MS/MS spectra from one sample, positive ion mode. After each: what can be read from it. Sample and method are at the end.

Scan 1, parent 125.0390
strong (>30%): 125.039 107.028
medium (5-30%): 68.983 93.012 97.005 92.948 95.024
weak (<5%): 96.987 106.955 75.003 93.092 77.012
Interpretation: Likely aluminium adduct ion: AlC2H10O4+. (p = 0.79). It comes off at 8.4 min.

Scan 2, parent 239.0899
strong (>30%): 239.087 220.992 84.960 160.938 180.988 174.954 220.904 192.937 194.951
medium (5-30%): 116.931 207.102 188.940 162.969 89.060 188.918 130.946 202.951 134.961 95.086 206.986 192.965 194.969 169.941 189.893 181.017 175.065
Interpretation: Formula: undetermined. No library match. It comes off at 8.3 min.

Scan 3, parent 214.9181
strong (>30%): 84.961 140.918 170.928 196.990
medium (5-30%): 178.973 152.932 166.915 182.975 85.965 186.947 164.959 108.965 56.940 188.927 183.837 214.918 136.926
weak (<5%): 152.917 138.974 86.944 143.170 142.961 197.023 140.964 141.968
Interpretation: Reads as inorganic or metal-containing ion. This scan alone may not settle the call. (p = 0.73). It comes off at 8.4 min.

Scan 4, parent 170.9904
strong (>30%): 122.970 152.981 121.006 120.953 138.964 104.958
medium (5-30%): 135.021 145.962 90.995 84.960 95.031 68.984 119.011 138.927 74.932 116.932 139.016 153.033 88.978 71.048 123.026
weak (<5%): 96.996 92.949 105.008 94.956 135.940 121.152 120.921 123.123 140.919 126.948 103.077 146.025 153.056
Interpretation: Reads as inorganic or metal-containing ion. (p = 0.80). It comes off at 8.2 min.

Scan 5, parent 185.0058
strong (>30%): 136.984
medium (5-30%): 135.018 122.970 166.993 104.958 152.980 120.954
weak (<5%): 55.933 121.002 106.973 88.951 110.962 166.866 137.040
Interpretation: Reads as inorganic or metal-containing ion. (p = 0.80). It comes off at 8.3 min.

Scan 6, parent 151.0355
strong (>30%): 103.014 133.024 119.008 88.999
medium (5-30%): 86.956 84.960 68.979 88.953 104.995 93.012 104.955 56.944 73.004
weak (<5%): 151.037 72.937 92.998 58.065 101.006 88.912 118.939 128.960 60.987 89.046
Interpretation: Losses from the precursor: H2O to 133.024, CH4O to 119.008. Formula: undetermined. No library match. It comes off at 8.3 min.

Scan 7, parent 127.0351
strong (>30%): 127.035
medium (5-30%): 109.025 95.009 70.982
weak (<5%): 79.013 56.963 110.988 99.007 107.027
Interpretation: Losses from the precursor: H2O to 109.025, CH4O to 95.009. Formula: undetermined. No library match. It comes off at 8.4 min.

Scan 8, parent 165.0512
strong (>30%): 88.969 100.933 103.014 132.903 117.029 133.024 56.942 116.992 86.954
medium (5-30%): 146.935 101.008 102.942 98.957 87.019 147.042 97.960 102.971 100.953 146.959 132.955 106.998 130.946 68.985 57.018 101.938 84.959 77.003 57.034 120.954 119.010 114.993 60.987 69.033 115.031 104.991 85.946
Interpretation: Losses from the precursor: CH4O to 133.024, C2H6O to 119.010. Formula: undetermined. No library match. It comes off at 8.3 min.

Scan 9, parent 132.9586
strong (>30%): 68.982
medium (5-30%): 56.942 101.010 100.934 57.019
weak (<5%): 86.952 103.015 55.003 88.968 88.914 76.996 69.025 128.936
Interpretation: Reads as inorganic or metal-containing ion. (p = 0.80). It comes off at 8.3 min.

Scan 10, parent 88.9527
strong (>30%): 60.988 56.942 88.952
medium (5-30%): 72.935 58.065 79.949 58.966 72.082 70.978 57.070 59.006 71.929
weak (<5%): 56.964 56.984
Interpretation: Reads as inorganic or metal-containing ion. (p = 0.80). It comes off at 8.3 min.

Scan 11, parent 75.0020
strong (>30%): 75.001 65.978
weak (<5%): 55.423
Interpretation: Best ion formula, uncertain: CH3N2S+. Another ion of the same compound would help confirm this. It comes off at 8.4 min.

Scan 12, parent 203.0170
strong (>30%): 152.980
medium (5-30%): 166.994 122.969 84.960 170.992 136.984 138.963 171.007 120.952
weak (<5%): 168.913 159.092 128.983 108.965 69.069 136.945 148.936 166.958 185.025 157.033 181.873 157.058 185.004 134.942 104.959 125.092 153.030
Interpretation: Reads as inorganic or metal-containing ion. (p = 0.80). It comes off at 8.3 min.

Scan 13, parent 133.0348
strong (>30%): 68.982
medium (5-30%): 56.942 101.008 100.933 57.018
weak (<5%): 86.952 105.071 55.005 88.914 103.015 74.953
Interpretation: Likely magnesium adduct ion: MgC3H9O4+. (p = 0.74). It comes off at 8.4 min.

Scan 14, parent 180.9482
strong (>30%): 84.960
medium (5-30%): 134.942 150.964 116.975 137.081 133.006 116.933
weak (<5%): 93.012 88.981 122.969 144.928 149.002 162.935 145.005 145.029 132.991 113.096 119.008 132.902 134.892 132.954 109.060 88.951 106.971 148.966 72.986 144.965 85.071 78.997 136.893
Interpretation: Reads as inorganic or metal-containing ion. (p = 0.80). It comes off at 8.2 min.

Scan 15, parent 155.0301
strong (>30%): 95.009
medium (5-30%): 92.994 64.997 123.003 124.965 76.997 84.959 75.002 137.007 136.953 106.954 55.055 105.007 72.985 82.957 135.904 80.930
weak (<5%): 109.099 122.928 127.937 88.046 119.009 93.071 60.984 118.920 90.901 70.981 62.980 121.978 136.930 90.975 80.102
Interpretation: Losses from the precursor: CH4O to 123.003, C2H4O2 to 95.009. Formula: undetermined. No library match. It comes off at 8.3 min.

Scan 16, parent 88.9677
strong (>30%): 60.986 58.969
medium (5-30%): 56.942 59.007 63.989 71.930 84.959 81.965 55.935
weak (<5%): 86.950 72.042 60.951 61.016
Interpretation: Reads as inorganic or metal-containing ion. (p = 0.80). It comes off at 8.4 min.

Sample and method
Instrument: 6545 Q-TOF LC/MS
Run type: blank
Data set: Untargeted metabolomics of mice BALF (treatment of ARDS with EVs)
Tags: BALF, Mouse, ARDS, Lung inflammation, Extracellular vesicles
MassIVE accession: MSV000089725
